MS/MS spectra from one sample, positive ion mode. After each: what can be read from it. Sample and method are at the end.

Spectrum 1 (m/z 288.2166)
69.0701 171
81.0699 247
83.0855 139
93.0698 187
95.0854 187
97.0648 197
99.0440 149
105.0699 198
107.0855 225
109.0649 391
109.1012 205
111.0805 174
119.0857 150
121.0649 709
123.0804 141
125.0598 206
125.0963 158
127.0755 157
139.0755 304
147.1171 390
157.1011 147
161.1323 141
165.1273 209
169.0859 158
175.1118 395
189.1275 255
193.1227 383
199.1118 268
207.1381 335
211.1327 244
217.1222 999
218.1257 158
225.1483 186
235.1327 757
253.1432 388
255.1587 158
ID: Best ion formula, uncertain: C15H30NO4+. This scan alone may not settle the call. (p = 0.78). tR 3.0 min.
Peak formulas, by exact mass: m/z 69.0701 C5H9+; m/z 81.0699 C6H9+; m/z 83.0855 C6H11+; m/z 93.0698 C7H9+; m/z 95.0854 C7H11+; m/z 97.0648 C6H9O+; m/z 99.0440 C5H7O2+; m/z 105.0699 C8H9+; m/z 107.0855 C8H11+; m/z 109.0649 C7H9O+; m/z 109.1012 C8H13+; m/z 111.0805 C7H11O+; m/z 119.0857 C9H11+; m/z 121.0649 C8H9O+; m/z 123.0804 C8H11O+; m/z 125.0598 C7H9O2+; m/z 125.0963 C8H13O+; m/z 127.0755 C7H11O2+; m/z 139.0755 C8H11O2+; m/z 147.1171 C11H15+; m/z 157.1011 C12H13+; m/z 161.1323 C12H17+; m/z 175.1118 C12H15O+; m/z 189.1275 C13H17O+; m/z 193.1227 C12H17O2+; m/z 207.1381 C13H19O2+; m/z 211.1327 C12H19O3+; m/z 225.1483 C13H21O3+

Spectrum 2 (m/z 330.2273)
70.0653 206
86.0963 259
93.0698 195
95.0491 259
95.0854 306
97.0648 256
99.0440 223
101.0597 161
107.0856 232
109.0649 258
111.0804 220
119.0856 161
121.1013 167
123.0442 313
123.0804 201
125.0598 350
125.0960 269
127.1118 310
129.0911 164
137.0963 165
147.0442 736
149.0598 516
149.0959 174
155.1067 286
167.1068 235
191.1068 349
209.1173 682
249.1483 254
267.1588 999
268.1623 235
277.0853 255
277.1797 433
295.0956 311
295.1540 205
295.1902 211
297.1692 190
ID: Best ion formula, uncertain: C17H32NO5+. (p = 0.86). tR 3.0 min.
Possible structures for C17H28O5 [M+NH4]+ (probability): Arteether, CCOC1OC2OC3(C)CCC4C(C)CCC(C1C)C24OO3 0.26; other 0.74
Peak formulas, by exact mass: m/z 70.0653 C4H8N+; m/z 86.0963 C5H12N+; m/z 93.0698 C7H9+; m/z 95.0491 C6H7O+; m/z 95.0854 C7H11+; m/z 97.0648 C6H9O+; m/z 99.0440 C5H7O2+; m/z 101.0597 C5H9O2+; m/z 107.0856 C8H11+; m/z 109.0649 C7H9O+; m/z 111.0804 C7H11O+; m/z 119.0856 C9H11+; m/z 121.1013 C9H13+; m/z 123.0442 C7H7O2+; m/z 123.0804 C8H11O+; m/z 125.0598 C7H9O2+; m/z 125.0960 C8H13O+; m/z 127.1118 C8H15O+; m/z 129.0911 C7H13O2+; m/z 137.0963 C9H13O+; m/z 147.0442 C9H7O2+; m/z 149.0598 C9H9O2+; m/z 149.0959 C10H13O+; m/z 155.1067 C9H15O2+; m/z 167.1068 C10H15O2+; m/z 249.1483 C15H21O3+; m/z 267.1588 C15H23O4+; m/z 277.1797 C17H25O3+; m/z 295.1902 C17H27O4+

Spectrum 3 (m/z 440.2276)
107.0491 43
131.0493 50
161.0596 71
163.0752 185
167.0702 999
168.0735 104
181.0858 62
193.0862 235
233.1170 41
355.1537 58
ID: [M+NH4]+ of C22H30O8; best candidate, uncertain: 5,5'-Dimethoxysecoisolariciresinol, COc1cc(CC(CO)C(CO)Cc2cc(OC)c(O)c(OC)c2)cc(OC)c1O. (p = 0.54). tR 3.0 min.
Possible structures for C22H30O8 [M+NH4]+ (probability): 5,5'-Dimethoxysecoisolariciresinol, COc1cc(CC(CO)C(CO)Cc2cc(OC)c(O)c(OC)c2)cc(OC)c1O 0.54; other 0.46
Peak formulas, by exact mass: m/z 107.0491 C7H7O+; m/z 131.0493 C9H7O+; m/z 161.0596 C10H9O2+; m/z 163.0752 C10H11O2+; m/z 167.0702 C9H11O3+; m/z 181.0858 C10H13O3+; m/z 193.0862 C11H13O3+; m/z 233.1170 C14H17O3+; m/z 355.1537 C21H23O5+

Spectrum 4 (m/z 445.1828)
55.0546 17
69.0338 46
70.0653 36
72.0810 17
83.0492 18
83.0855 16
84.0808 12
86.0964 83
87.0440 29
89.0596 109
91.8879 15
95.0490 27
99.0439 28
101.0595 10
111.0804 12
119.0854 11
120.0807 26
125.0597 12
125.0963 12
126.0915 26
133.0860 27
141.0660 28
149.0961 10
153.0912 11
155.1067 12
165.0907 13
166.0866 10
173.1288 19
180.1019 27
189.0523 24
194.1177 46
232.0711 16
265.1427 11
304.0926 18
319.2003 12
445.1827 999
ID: Low-mass fragments fit 173.1288 C8H17N2O2+, 166.0866 C9H12NO2+, 155.1067 C9H15O2+, 153.0912 C9H13O2+, 149.0961 C10H13O+, 141.0660 C6H9N2O2+, 133.0860 C6H13O3+, 126.0915 C7H12NO+, 125.0963 C8H13O+, 125.0597 C7H9O2+, 120.0807 C8H10N+, 119.0854 C9H11+, 111.0804 C7H11O+, 101.0595 C5H9O2+, 99.0439 C5H7O2+, 95.0490 C6H7O+, 89.0596 C4H9O2+, 87.0440 C4H7O2+, 86.0964 C5H12N+, 84.0808 C5H10N+, 83.0855 C6H11+, 83.0492 C5H7O+, 72.0810 C4H10N+, 70.0653 C4H8N+, 69.0338 C4H5O+, 55.0546 C4H7+. Often a marker: 133.0860 (polyethylene glycol unit), 120.0807 (phenylalanine immonium), 89.0596 (polyethylene glycol unit); isomers are possible. Formula candidates: C20H25N6O6+ (score 0.39, explains 100%). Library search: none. tR 3.0 min.

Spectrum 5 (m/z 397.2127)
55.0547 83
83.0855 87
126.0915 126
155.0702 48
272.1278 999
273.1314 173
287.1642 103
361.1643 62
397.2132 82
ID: Best ion formula, uncertain: C23H29N2O4+. (p = 0.67). tR 3.0 min.
Peak formulas, by exact mass: m/z 55.0547 C4H7+; m/z 83.0855 C6H11+; m/z 126.0915 C7H12NO+; m/z 155.0702 C8H11O3+; m/z 272.1278 C16H18NO3+; m/z 287.1642 C18H23O3+; m/z 397.2132 C23H29N2O4+ precursor

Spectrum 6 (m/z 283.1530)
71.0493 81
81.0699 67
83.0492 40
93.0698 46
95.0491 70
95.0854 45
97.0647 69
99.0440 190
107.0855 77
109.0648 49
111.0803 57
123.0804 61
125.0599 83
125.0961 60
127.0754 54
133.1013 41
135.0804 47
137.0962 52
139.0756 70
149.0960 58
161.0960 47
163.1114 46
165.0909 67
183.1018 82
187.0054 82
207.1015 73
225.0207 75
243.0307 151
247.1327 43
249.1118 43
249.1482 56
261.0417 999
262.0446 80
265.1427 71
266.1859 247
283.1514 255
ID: Best ion formula, uncertain: C15H23O5+. This scan alone may not settle the call. Much of the strong signal is not assigned to this ion. tR 3.0 min.

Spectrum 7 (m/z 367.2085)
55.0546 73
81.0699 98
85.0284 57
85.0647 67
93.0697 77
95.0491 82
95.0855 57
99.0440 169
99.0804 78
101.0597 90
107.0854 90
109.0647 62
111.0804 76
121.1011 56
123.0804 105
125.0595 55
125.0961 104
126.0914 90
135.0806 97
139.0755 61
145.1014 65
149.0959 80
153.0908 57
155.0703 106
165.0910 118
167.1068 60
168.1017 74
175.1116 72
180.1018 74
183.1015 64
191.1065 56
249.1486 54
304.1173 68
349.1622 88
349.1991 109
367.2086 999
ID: Best ion formula, uncertain: C18H32NaO6+. This scan alone may not settle the call. (p = 0.78). tR 3.1 min.
Peak formulas, by exact mass: m/z 55.0546 C4H7+; m/z 81.0699 C6H9+; m/z 85.0284 C4H5O2+; m/z 85.0647 C5H9O+; m/z 93.0697 C7H9+; m/z 95.0491 C6H7O+; m/z 95.0855 C7H11+; m/z 99.0440 C5H7O2+; m/z 99.0804 C6H11O+; m/z 101.0597 C5H9O2+; m/z 107.0854 C8H11+; m/z 109.0647 C7H9O+; m/z 111.0804 C7H11O+; m/z 121.1011 C9H13+; m/z 123.0804 C8H11O+; m/z 125.0595 C7H9O2+; m/z 125.0961 C8H13O+; m/z 135.0806 C9H11O+; m/z 139.0755 C8H11O2+; m/z 145.1014 C11H13+; m/z 149.0959 C10H13O+; m/z 153.0908 C9H13O2+; m/z 155.0703 C8H11O3+; m/z 165.0910 C10H13O2+; m/z 167.1068 C10H15O2+; m/z 175.1116 C12H15O+; m/z 183.1015 C10H15O3+; m/z 191.1065 C12H15O2+; m/z 249.1486 C15H21O3+; m/z 349.1991 C18H30NaO5+; m/z 367.2086 C18H32NaO6+ precursor

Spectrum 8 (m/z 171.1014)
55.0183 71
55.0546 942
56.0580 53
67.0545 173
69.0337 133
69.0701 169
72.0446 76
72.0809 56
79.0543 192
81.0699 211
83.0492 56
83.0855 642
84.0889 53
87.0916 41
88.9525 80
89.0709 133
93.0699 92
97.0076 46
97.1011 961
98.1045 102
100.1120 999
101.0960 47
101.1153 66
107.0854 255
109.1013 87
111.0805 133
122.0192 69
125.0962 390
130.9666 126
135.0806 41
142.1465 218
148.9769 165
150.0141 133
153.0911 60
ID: C9H15O3+; most likely C9H14O3 as [M+H]+. No structure assigned. (p = 0.76). tR 3.1 min.
Peak formulas, by exact mass: m/z 55.0183 C3H3O+; m/z 55.0546 C4H7+; m/z 67.0545 C5H7+; m/z 69.0337 C4H5O+; m/z 69.0701 C5H9+; m/z 79.0543 C6H7+; m/z 81.0699 C6H9+; m/z 83.0492 C5H7O+; m/z 83.0855 C6H11+; m/z 93.0699 C7H9+; m/z 97.1011 C7H13+; m/z 101.0960 C6H13O+; m/z 107.0854 C8H11+; m/z 109.1013 C8H13+; m/z 111.0805 C7H11O+; m/z 125.0962 C8H13O+; m/z 135.0806 C9H11O+; m/z 153.0911 C9H13O2+

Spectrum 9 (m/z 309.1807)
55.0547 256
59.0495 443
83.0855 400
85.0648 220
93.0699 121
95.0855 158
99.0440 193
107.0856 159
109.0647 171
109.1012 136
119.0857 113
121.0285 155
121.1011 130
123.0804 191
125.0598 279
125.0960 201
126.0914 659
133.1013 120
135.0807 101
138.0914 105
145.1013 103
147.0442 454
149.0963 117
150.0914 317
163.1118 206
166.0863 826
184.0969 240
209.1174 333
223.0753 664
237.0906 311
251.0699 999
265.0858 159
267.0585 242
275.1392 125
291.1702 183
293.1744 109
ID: Best ion formula, uncertain: C16H25N2O4+. This scan alone may not settle the call. (p = 0.87). tR 3.1 min.
Peak formulas, by exact mass: m/z 55.0547 C4H7+; m/z 59.0495 C3H7O+; m/z 83.0855 C6H11+; m/z 85.0648 C5H9O+; m/z 93.0699 C7H9+; m/z 95.0855 C7H11+; m/z 99.0440 C5H7O2+; m/z 107.0856 C8H11+; m/z 109.0647 C7H9O+; m/z 109.1012 C8H13+; m/z 119.0857 C9H11+; m/z 121.0285 C7H5O2+; m/z 121.1011 C9H13+; m/z 123.0804 C8H11O+; m/z 125.0598 C7H9O2+; m/z 125.0960 C8H13O+; m/z 126.0914 C7H12NO+; m/z 133.1013 C10H13+; m/z 135.0807 C9H11O+; m/z 138.0914 C8H12NO+; m/z 145.1013 C11H13+; m/z 147.0442 C9H7O2+; m/z 149.0963 C10H13O+; m/z 150.0914 C9H12NO+; m/z 163.1118 C11H15O+; m/z 166.0863 C9H12NO2+; m/z 184.0969 C9H14NO3+; m/z 209.1174 C12H17O3+; m/z 275.1392 C15H19N2O3+; m/z 291.1702 C16H23N2O3+

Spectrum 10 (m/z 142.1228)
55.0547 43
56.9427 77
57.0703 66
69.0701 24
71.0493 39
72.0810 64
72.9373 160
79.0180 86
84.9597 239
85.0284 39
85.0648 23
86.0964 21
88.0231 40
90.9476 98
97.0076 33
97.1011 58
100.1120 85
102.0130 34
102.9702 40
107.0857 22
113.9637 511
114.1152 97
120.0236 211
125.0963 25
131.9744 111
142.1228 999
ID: Best ion formula, uncertain: C8H16NO+. This spectrum alone may not be enough to confirm it. Much of the strong signal is not assigned to this ion. tR 3.1 min.

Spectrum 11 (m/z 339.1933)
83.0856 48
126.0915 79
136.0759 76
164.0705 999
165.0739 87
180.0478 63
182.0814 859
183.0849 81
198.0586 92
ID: Low-mass fragments fit 136.0759 C8H10NO+, 126.0915 C7H12NO+. Formula: undetermined. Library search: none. tR 3.1 min.

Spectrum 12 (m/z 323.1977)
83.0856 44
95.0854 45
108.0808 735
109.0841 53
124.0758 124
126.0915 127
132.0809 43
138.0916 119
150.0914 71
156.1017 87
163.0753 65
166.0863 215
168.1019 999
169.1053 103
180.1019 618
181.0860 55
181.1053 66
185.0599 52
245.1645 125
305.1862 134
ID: Best ion formula, uncertain: C17H27N2O4+. (p = 0.64). tR 3.1 min.
Peak formulas, by exact mass: m/z 83.0856 C6H11+; m/z 95.0854 C7H11+; m/z 108.0808 C7H10N+; m/z 124.0758 C7H10NO+; m/z 126.0915 C7H12NO+; m/z 132.0809 C9H10N+; m/z 138.0916 C8H12NO+; m/z 150.0914 C9H12NO+; m/z 156.1017 C8H14NO2+; m/z 163.0753 C10H11O2+; m/z 166.0863 C9H12NO2+; m/z 168.1019 C9H14NO2+; m/z 180.1019 C10H14NO2+; m/z 181.0860 C10H13O3+; m/z 245.1645 C15H21N2O+; m/z 305.1862 C17H25N2O3+

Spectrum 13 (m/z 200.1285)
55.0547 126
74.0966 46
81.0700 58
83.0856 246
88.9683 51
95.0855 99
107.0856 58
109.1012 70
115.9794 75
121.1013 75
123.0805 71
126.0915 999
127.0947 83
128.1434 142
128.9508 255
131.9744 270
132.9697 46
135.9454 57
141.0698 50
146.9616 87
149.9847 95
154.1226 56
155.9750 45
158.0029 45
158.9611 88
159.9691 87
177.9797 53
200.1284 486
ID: Ion formula C10H18NO3+; adduct and structure open. This scan alone may not settle the call. (p = 0.90). tR 3.1 min.
Peak formulas, by exact mass: m/z 55.0547 C4H7+; m/z 74.0966 C4H12N+; m/z 81.0700 C6H9+; m/z 83.0856 C6H11+; m/z 95.0855 C7H11+; m/z 107.0856 C8H11+; m/z 109.1012 C8H13+; m/z 121.1013 C9H13+; m/z 123.0805 C8H11O+; m/z 126.0915 C7H12NO+; m/z 128.1434 C8H18N+; m/z 154.1226 C9H16NO+; m/z 200.1284 C10H18NO3+ precursor

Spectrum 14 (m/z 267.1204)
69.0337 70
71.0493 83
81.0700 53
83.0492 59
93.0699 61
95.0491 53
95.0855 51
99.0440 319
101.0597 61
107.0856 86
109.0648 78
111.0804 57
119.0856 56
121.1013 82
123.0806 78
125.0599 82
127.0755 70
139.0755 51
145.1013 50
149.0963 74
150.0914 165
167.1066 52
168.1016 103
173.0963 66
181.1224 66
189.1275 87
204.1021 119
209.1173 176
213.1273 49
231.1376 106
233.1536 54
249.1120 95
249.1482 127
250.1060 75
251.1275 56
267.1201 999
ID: C12H20NaO5+; most likely C12H20O5 as [M+Na]+. No structure assigned. (p = 0.83). tR 3.1 min.
Peak formulas, by exact mass: m/z 69.0337 C4H5O+; m/z 71.0493 C4H7O+; m/z 81.0700 C6H9+; m/z 83.0492 C5H7O+; m/z 93.0699 C7H9+; m/z 95.0491 C6H7O+; m/z 95.0855 C7H11+; m/z 99.0440 C5H7O2+; m/z 101.0597 C5H9O2+; m/z 107.0856 C8H11+; m/z 109.0648 C7H9O+; m/z 111.0804 C7H11O+; m/z 119.0856 C9H11+; m/z 121.1013 C9H13+; m/z 123.0806 C8H11O+; m/z 125.0599 C7H9O2+; m/z 127.0755 C7H11O2+; m/z 139.0755 C8H11O2+; m/z 145.1013 C11H13+; m/z 149.0963 C10H13O+; m/z 167.1066 C10H15O2+; m/z 173.0963 C12H13O+; m/z 181.1224 C11H17O2+; m/z 209.1173 C12H17O3+; m/z 267.1201 C12H20NaO5+ precursor

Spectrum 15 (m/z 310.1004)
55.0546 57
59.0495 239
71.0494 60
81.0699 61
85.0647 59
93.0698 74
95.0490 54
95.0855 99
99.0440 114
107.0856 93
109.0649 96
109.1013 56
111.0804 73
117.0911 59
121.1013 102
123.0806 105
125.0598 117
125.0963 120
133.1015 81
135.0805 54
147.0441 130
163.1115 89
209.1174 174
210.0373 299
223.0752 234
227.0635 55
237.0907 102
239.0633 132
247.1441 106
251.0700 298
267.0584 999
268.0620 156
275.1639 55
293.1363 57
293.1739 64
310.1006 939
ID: Low-mass fragments fit 125.0598 C7H9O2+, 117.0911 C6H13O2+, 109.1013 C8H13+, 109.0649 C7H9O+, 107.0856 C8H11+, 99.0440 C5H7O2+, 95.0855 C7H11+, 95.0490 C6H7O+, 93.0698 C7H9+, 85.0647 C5H9O+, 81.0699 C6H9+, 71.0494 C4H7O+, 59.0495 C3H7O+, 55.0546 C4H7+. Formula: undetermined. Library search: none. tR 3.1 min.

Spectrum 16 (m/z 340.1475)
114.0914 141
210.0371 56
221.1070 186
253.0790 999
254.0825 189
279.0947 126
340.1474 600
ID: [M+H]+ of C19H21N3OS; best candidate, uncertain: Quetiapine Hydroxy Impurity, OCCN1CCN(C2=Nc3ccccc3Sc3ccccc32)CC1. Class: Benzothiazepines. (p = 0.69). tR 3.1 min.
Possible structures for C19H21N3OS [M+H]+ (probability): Quetiapine Hydroxy Impurity, OCCN1CCN(C2=Nc3ccccc3Sc3ccccc32)CC1 0.69; [CH2-][S+]1C2=C(C=C=C2)C(N2CCN(CCO)CC2)=Nc2ccccc21 (in silico) 0.03; other 0.28
Peak formulas, by exact mass: m/z 114.0914 C6H12NO+; m/z 210.0371 C13H8NS+; m/z 221.1070 C15H13N2+; m/z 253.0790 C15H13N2S+; m/z 279.0947 C17H15N2S+; m/z 340.1474 C19H22N3OS+ precursor

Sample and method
Sample origin: Homo sapiens
Mass spectrometer: Q Exactive
Run details: method: positive mode, Q Exactive; material: stool; clinical group: schizophrenia
Project: Schizophrenia and aging study
Keywords: Metabolomics, Stool, LC/MS
